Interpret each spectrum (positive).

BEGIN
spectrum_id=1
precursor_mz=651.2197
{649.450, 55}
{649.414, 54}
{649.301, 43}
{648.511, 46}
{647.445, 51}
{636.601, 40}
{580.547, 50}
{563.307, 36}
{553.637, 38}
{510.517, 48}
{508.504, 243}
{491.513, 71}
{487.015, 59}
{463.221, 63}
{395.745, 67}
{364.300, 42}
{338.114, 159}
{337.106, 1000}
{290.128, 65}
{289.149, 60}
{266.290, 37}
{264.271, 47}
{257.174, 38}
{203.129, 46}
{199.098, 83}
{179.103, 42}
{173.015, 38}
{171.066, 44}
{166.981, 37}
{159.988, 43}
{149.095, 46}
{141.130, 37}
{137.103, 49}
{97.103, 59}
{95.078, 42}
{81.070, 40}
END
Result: Ion formula probably C36H36NaO10+. Retention time: 516 s.
Fragment ions: 149.095 = C10H13O+ | 179.103 = C9H16NaO2+ | 337.106 = C20H17O5+ | 338.114 = C20H18O5+• | 463.221 = C30H32NaO3+ (C6H4O7 lost)

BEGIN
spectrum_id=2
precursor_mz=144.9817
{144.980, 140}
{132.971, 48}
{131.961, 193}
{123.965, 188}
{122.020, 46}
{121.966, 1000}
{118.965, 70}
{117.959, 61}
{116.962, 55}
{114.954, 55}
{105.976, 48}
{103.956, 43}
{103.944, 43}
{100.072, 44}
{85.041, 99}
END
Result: Likely inorganic or metal-containing ion. Retention time: 517 s.

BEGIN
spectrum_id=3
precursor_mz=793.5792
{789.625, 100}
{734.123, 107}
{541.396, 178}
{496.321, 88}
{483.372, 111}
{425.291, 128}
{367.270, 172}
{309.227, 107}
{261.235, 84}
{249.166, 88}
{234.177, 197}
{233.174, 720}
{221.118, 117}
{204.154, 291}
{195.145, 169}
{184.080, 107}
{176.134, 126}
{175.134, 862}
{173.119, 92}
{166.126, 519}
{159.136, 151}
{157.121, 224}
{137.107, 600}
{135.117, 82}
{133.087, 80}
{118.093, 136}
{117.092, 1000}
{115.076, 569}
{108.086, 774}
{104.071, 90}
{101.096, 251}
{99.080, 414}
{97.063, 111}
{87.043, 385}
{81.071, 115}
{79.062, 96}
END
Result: By mass alone: 137.107 C8H13N2+, 135.117 C10H15+, 115.076 C6H11O2+, 104.071 C4H10NO2+, 101.096 C6H13O+. Retention time: 519 s.

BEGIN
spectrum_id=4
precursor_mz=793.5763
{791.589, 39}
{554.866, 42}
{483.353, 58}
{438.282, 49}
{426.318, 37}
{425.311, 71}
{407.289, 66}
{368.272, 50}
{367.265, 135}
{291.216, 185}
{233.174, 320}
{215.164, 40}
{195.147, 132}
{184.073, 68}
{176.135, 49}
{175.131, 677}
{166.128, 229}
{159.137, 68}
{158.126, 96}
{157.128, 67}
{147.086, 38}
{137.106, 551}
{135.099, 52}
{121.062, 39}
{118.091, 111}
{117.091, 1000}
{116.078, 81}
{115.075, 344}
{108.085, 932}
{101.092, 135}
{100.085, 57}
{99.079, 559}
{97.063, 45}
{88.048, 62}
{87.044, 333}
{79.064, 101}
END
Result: By mass alone: 137.106 C8H13N2+, 117.091 C6H13O2+, 87.044 C4H7O2+. Retention time: 520 s.

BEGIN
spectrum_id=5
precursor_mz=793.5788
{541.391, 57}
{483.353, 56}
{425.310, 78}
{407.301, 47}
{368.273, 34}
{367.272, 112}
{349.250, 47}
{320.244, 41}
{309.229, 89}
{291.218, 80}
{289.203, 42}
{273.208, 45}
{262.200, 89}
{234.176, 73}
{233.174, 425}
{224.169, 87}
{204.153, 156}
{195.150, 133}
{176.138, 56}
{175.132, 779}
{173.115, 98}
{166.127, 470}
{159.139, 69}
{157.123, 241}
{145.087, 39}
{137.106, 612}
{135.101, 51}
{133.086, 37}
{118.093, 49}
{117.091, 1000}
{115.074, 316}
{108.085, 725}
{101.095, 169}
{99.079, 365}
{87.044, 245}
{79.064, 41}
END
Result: By mass alone: 135.101 C6H15O3+, 117.091 C6H13O2+, 87.044 C4H7O2+. Retention time: 521 s.

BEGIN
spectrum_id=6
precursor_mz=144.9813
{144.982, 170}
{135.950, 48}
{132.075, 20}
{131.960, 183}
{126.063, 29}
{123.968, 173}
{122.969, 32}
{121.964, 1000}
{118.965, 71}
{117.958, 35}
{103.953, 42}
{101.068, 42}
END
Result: Likely inorganic or metal-containing ion. Retention time: 521 s.

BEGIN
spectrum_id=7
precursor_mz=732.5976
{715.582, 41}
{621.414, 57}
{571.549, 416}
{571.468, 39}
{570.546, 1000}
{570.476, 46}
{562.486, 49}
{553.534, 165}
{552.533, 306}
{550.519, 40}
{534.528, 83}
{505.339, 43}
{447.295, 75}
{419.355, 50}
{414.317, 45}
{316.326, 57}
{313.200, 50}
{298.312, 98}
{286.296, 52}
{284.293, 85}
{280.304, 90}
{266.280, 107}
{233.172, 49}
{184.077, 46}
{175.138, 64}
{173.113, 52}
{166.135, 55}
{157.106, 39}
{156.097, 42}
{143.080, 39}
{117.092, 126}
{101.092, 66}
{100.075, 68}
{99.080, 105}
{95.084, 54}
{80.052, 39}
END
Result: A weak lead: HexCer 35:0;O3, C41H81NO9, [M+H]+. Retention time: 522 s.
Fragment ions: 99.080 = C6H11O+ | 100.075 = C5H10NO+ | 284.293 = C18H38NO+ | 313.200 = C17H29O5+ | 447.295 = C23H43O8+ | 552.533 = C35H70NO3+ (C6H12O6 lost) | 553.534 = C39H69O+ (C2H13NO8 lost) | 570.546 = C35H72NO4+ (C6H10O5 lost)

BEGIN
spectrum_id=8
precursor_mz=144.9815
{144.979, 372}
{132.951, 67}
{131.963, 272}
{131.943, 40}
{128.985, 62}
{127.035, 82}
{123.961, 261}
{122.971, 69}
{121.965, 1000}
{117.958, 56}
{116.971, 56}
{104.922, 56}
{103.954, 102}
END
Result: Likely inorganic or metal-containing ion. Retention time: 523 s.

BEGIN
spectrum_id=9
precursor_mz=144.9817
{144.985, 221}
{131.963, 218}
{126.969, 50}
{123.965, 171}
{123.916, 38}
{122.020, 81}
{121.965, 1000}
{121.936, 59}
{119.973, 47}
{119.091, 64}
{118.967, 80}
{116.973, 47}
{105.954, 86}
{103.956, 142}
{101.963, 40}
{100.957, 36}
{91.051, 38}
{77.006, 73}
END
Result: Likely inorganic or metal-containing ion. Retention time: 524 s.

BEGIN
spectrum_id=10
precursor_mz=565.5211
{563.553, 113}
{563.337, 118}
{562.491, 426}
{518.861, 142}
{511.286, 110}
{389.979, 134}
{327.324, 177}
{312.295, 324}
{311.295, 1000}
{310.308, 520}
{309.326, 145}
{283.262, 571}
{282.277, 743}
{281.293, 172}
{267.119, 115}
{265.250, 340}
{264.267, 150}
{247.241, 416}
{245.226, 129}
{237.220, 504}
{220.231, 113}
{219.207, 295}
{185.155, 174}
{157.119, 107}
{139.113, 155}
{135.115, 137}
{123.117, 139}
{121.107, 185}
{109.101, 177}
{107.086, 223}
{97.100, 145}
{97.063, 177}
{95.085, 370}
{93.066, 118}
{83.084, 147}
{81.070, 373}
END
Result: Ion formula probably C36H69O4+. A better scan would help confirm this. Retention time: 525 s.

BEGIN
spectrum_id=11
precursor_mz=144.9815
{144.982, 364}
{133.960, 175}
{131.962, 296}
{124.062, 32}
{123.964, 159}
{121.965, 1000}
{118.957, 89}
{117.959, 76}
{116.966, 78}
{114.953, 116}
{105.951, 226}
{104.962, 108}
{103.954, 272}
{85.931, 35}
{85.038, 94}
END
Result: Likely inorganic or metal-containing ion. Retention time: 525 s.

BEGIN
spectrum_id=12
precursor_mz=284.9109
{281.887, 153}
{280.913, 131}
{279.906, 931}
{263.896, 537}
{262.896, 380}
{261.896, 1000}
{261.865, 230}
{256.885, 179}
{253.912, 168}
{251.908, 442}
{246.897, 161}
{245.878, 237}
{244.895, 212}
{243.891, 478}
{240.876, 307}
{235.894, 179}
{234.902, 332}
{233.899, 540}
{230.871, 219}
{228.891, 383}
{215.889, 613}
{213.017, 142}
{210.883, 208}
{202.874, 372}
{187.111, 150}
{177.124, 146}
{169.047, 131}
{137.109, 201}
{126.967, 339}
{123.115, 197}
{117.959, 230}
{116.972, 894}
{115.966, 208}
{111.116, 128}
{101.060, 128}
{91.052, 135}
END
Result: Likely inorganic or metal-containing ion. Retention time: 526 s.

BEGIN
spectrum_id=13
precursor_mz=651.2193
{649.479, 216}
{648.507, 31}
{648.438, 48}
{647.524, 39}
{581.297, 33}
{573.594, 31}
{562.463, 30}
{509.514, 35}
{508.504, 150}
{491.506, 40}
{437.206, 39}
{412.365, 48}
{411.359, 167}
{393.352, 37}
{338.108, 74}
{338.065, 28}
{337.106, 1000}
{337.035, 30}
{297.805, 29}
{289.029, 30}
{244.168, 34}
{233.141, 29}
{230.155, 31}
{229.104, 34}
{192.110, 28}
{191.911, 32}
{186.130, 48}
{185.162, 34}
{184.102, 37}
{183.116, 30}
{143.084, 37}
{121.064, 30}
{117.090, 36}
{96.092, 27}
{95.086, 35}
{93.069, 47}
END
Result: Ion formula probably C36H36NaO10+. Retention time: 526 s.
Fragment ions: 93.069 = C7H9+ | 337.106 = C20H17O5+

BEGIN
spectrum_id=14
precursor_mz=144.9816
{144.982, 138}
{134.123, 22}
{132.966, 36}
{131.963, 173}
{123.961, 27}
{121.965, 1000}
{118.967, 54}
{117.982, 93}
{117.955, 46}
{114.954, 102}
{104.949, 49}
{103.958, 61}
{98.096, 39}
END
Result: Likely inorganic or metal-containing ion. Retention time: 526 s.

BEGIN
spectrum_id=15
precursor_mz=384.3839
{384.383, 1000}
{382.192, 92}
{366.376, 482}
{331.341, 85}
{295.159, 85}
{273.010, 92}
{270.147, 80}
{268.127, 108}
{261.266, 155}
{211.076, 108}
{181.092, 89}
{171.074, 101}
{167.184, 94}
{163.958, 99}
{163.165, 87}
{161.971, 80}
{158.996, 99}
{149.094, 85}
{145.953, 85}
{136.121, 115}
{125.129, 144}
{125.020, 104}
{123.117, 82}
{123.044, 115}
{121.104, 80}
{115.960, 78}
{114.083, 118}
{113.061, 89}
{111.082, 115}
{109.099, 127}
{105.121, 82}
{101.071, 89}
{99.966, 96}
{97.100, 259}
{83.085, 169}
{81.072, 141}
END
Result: Ion formula probably C24H50NO2+. Retention time: 527 s.

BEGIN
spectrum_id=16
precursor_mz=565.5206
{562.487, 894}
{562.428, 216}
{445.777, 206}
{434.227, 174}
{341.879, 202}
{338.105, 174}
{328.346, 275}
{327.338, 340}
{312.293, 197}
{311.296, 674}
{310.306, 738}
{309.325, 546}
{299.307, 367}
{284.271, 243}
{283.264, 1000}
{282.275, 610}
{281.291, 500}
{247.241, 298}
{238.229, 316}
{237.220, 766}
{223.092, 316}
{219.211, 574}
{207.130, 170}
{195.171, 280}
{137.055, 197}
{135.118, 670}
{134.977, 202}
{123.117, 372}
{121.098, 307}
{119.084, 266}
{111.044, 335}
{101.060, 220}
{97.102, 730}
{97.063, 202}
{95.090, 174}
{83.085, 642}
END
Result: Ion formula probably C36H69O4+. A better scan would help confirm this. Retention time: 527 s.

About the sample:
Organism: Homo sapiens
MS platform: maXis
Sample: recent antibiotic use: <1 month; material: stool; extract: ethanol extraction
Dataset: CMI - UVA Fecal Metabolomics 10.11.2018
